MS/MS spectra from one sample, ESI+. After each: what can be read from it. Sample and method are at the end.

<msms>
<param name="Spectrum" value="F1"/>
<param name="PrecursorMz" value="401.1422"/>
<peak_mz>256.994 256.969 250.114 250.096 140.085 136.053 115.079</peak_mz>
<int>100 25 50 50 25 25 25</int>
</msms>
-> Likely formula C14H26N4O7 ([M+K]+, ion C14H26KN4O7+). Another ion of the same compound would help confirm this. Observed at 6.9 min.
Annotated peaks: 250.096 C10H17KN3O2+ | 140.085 C6H15KN+ | 136.053 C6H11KN+

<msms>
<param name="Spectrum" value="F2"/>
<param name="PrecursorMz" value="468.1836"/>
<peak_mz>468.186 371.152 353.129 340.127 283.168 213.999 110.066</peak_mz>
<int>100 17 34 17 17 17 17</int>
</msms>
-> Likely formula C18H31N5O7 ([M+K]+, ion C18H31KN5O7+). Another ion of the same compound would help confirm this. Observed at 6.8 min.
Annotated peaks: 468.186 C18H31KN5O7+ precursor | 283.168 C14H28KO3+

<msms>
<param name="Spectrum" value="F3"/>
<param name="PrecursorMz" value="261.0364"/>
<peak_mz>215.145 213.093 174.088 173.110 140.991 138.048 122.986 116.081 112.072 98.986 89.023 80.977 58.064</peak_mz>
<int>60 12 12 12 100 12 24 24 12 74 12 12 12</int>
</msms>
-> Tentative composition C6H14O9P+. Much of the strong signal is not assigned to this ion. The spectrum may be mixed. Observed at 6.9 min.

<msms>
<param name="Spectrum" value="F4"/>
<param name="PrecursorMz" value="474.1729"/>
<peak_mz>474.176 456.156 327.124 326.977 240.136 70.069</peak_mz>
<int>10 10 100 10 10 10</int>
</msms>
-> Tentatively Folinic acid, Nc1nc(=O)c2c([nH]1)NCC(CNc1ccc(C(=O)NC(CCC(=O)O)C(=O)O)cc1)N2C=O (C20H23N7O7, [M+H]+). Observed at 6.9 min.
Ranked candidates for C20H23N7O7 [M+H]+: Folinic acid, Nc1nc(=O)c2c([nH]1)NCC(CNc1ccc(C(=O)NC(CCC(=O)O)C(=O)O)cc1)N2C=O, p=0.61 | something else, p=0.39

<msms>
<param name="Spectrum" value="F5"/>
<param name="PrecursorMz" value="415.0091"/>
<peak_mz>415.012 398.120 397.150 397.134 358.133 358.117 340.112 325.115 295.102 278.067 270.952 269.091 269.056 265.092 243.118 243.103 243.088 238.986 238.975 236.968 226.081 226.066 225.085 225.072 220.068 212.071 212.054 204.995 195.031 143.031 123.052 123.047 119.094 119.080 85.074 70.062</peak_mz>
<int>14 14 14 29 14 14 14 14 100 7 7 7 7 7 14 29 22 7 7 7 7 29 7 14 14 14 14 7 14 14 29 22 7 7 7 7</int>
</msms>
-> Tentative composition C10H17KN4NaO6S2+. Another ion of the same compound would help confirm this. The spectrum may be mixed. Observed at 6.9 min.
Annotated peaks: 415.012 C10H17KN4NaO6S2+ precursor | 295.102 C10H16N4NaO5+ | 278.067 C8H17NNaO6S+ | 269.056 C9H14N2NaO4S+ | 265.092 C9H14N4NaO4+ | 243.088 C7H16N4NaO2S+ | 123.047 C4H11O2S+

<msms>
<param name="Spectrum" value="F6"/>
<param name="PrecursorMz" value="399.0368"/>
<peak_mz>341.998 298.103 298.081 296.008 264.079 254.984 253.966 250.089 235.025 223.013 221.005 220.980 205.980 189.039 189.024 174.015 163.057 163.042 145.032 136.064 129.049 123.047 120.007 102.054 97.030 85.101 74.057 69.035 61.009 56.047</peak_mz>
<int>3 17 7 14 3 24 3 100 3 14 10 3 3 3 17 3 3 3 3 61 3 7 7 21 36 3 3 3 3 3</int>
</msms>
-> By mass alone: 102.054 C4H8NO2+, 97.030 C5H5O2+. The spectrum may be mixed. Observed at 6.9 min.

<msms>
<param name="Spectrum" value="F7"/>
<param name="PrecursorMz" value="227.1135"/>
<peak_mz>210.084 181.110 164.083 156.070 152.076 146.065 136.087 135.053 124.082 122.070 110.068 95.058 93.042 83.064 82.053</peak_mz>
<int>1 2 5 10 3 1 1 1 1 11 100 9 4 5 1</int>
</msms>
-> Ion formula C9H15N4O3+; adduct and structure open. This scan alone may not settle the call. Observed at 6.9 min.

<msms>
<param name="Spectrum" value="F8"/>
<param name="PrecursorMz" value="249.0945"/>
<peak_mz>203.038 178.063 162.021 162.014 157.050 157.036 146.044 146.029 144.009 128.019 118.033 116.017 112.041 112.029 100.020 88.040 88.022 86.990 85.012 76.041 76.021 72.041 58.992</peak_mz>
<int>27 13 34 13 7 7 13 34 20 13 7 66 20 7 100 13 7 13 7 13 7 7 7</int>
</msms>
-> Ion formula C9H14N4NaO3+; adduct and structure open. Another ion of the same compound would help confirm this. Much of the strong signal is not assigned to this ion. Observed at 6.9 min.

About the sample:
Species: Homo sapiens
Acquired on: ABI Sciex 6600 TripleTOF
This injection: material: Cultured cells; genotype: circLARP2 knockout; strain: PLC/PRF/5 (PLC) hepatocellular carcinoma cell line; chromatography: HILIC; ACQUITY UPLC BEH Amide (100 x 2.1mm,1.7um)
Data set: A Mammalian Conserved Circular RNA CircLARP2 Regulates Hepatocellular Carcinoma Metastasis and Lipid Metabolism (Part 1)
